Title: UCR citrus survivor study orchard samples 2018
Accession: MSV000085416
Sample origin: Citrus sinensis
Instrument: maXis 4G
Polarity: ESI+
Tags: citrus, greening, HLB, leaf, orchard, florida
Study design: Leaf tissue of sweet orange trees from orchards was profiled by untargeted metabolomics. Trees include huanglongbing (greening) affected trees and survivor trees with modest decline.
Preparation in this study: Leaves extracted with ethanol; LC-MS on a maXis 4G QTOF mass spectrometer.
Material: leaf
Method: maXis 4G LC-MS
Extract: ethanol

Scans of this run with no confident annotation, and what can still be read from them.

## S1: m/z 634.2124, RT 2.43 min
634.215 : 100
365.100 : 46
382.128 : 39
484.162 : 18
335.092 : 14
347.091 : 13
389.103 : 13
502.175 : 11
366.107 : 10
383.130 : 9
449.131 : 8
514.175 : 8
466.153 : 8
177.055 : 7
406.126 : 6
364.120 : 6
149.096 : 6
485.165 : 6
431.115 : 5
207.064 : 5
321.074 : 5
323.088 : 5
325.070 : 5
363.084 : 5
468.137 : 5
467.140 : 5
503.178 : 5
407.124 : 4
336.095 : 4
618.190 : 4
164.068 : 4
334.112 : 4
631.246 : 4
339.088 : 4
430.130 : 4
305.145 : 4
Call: Fragments with one fitting formula: 149.096 C10H13O+.

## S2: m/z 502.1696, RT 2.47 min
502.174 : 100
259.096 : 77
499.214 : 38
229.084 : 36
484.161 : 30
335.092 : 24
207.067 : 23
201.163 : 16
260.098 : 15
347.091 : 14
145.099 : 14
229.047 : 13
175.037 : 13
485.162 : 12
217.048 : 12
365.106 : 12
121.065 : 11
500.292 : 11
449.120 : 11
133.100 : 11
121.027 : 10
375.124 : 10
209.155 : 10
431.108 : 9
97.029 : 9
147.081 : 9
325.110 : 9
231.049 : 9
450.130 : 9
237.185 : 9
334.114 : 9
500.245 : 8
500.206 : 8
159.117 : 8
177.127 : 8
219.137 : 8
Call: Fragments with one fitting formula: 159.117 C12H15+, 133.100 C10H13+.

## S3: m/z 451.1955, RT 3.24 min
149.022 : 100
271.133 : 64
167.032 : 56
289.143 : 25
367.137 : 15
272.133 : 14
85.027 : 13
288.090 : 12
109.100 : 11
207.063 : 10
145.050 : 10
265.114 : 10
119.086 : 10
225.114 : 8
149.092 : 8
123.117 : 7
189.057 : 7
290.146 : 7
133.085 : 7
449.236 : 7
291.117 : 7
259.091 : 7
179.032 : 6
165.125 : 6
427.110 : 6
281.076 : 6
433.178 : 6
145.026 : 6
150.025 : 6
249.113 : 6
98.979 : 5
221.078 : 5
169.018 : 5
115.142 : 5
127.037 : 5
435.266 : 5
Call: The ion is C23H31O9+. This scan alone may not settle the call. Some main peaks are unassigned, so the spectrum may be mixed.

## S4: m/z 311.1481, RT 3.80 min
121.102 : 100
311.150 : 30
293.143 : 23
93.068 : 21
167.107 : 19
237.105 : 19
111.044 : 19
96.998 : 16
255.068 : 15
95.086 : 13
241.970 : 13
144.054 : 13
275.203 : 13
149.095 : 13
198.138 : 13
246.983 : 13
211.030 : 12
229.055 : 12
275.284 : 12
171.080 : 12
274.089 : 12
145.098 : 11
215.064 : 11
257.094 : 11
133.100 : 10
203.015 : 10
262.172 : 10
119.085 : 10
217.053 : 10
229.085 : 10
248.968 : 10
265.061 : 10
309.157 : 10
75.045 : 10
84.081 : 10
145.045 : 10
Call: Ion formula probably C16H23O6+. Some main peaks are unassigned, so the spectrum may be mixed.

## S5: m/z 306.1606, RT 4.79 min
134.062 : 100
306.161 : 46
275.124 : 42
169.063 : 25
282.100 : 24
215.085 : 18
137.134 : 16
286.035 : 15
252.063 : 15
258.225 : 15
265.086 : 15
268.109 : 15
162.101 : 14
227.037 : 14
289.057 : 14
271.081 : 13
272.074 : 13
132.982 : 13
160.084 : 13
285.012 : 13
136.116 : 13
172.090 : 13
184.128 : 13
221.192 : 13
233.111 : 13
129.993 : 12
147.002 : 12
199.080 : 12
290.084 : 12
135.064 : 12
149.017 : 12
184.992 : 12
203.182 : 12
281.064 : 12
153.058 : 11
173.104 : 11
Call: Ion formula probably C19H20N3O+. This scan alone may not settle the call. Some main peaks are unassigned, so the spectrum may be mixed.

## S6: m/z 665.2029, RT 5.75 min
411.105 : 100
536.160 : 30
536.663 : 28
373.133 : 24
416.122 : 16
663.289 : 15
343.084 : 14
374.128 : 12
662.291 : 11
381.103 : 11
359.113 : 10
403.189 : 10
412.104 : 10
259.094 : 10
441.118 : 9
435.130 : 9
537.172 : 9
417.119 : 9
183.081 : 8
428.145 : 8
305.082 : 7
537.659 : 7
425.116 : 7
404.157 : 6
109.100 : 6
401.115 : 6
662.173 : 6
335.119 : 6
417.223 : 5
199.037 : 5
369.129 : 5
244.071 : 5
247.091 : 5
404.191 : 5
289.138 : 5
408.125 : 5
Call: Precursor loses C5H7NO3 to 536.160. Fragments with one fitting formula: 109.100 C8H13+.

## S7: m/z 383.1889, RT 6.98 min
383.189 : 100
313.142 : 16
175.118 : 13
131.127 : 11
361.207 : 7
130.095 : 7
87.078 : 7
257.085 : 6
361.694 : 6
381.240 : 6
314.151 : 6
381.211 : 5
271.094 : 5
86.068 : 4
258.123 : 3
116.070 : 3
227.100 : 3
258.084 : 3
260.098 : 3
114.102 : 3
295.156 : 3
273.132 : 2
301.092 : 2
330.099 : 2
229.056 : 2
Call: Fragments with one fitting formula: 116.070 C5H10NO2+, 114.102 C5H12N3+.

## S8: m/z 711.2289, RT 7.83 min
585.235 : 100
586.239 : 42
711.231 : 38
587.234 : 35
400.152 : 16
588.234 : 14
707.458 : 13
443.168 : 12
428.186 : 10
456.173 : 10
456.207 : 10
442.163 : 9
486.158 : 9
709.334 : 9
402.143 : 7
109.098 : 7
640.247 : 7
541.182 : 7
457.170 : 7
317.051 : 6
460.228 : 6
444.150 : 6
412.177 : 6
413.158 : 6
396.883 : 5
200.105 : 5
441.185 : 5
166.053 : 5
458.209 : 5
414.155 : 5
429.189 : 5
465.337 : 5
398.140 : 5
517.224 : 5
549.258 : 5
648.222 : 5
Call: Not annotated.

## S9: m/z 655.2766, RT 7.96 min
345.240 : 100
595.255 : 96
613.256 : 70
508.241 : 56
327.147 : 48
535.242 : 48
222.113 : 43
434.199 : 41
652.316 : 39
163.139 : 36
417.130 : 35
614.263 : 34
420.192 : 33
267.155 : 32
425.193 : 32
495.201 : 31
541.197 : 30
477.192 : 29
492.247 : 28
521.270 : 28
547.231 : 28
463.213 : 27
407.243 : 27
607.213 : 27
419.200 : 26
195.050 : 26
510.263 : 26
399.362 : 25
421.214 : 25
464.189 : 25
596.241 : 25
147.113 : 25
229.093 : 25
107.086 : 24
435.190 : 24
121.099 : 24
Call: Ion formula probably C36H39N4O8+. Class: Tetrapyrroles and derivatives.
Peak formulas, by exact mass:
147.113: C6H15N2O2+
222.113: C12H16NO3+
229.093: C8H13N4O4+
267.155: C10H23N2O6+
327.147: C22H19N2O+
417.130: C20H21N2O8+
419.200: C30H27O2+
421.214: C30H29O2+
434.199: C29H26N2O2+•
435.190: C25H27N2O5+
464.189: C21H28N4O8+•
477.192: C29H25N4O3+ (C7H14O5 lost)
492.247: C28H34N3O5+ (C8H5NO3 lost)
508.241: C28H34N3O6+ (C8H5NO2 lost)
510.263: C33H36NO4+ (C3H3N3O4 lost)
535.242: C30H35N2O7+ (C6H4N2O lost)
541.197: C31H29N2O7+ (C5H10N2O lost)
595.255: C34H35N4O6+ (C2H4O2 lost)

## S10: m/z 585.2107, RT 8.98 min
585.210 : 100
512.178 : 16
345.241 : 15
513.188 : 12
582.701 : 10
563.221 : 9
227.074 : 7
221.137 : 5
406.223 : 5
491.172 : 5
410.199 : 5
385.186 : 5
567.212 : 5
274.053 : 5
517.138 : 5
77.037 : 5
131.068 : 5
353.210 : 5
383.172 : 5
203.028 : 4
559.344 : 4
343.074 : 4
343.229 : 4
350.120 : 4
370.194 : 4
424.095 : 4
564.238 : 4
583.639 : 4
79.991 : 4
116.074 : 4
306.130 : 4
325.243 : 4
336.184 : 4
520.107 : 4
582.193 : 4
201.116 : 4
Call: Ion formula probably C33H30N4NaO5+. This ion alone may not settle the call.

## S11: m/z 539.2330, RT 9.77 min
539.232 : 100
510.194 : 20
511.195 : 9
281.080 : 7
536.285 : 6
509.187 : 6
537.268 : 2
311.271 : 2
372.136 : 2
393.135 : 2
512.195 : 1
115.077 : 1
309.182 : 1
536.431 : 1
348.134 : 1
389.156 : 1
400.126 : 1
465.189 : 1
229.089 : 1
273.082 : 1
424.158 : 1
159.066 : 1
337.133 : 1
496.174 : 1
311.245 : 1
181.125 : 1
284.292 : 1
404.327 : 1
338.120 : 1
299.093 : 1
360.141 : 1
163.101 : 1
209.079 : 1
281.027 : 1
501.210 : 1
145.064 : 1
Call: Ion formula probably C36H31N2O3+.

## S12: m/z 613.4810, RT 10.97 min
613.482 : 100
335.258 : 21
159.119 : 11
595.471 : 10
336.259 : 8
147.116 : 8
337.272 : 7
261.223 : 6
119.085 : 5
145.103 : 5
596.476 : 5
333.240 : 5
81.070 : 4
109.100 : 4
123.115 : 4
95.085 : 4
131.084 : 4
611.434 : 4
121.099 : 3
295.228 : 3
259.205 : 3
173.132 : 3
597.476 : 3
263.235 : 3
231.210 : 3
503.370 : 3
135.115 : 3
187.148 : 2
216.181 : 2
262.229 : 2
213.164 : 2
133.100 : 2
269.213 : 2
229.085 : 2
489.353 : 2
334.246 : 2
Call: Ion formula probably C39H65O5+.
Peak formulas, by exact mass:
81.070: C6H9+
95.085: C7H11+
109.100: C8H13+
119.085: C9H11+
131.084: C10H11+
133.100: C10H13+
147.116: C11H15+
173.132: C13H17+
187.148: C14H19+
229.085: C14H13O3+
231.210: C17H27+
259.205: C18H27O+
262.229: C18H30O+•
263.235: C18H31O+
333.240: C21H33O3+
335.258: C21H35O3+
337.272: C21H37O3+
503.370: C31H51O5+ (C8H14 lost)
595.471: C39H63O4+ (H2O lost)
613.482: C39H65O5+ precursor

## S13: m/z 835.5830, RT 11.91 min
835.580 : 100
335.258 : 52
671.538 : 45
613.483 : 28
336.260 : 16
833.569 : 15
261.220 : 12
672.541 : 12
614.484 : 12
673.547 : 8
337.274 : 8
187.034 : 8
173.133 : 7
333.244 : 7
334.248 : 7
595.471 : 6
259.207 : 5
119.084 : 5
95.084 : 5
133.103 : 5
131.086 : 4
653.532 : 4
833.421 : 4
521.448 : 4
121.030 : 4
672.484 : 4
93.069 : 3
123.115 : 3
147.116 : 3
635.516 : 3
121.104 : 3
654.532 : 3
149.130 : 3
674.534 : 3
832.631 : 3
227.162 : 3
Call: Fragments with one fitting formula: 173.133 C13H17+, 147.116 C11H15+, 131.086 C10H11+, 93.069 C7H9+.

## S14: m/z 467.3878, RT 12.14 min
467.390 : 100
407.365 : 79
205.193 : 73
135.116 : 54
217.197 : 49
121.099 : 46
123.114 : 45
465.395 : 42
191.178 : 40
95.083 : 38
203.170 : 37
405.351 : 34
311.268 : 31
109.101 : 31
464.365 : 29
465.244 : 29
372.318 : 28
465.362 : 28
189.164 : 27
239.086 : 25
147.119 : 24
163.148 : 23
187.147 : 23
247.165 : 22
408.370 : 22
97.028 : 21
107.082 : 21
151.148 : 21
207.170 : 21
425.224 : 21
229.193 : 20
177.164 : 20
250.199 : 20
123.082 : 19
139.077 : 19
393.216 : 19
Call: Precursor loses C2H4O2 to 407.365. Fragments with one fitting formula: 163.148 C12H19+, 151.148 C11H19+, 135.116 C10H15+, 109.101 C8H13+, 97.028 C5H5O2+.

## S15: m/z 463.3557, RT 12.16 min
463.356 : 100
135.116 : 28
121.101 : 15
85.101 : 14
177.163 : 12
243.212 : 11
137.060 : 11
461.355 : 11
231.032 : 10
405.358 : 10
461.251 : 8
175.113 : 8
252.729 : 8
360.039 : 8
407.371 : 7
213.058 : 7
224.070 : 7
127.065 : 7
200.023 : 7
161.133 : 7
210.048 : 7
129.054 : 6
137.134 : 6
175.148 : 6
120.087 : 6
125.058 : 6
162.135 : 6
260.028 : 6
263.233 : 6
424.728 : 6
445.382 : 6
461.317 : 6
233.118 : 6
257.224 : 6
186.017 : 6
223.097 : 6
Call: Fragments with one fitting formula: 137.060 C8H9O2+, 135.116 C10H15+, 121.101 C9H13+, 85.101 C6H13+.
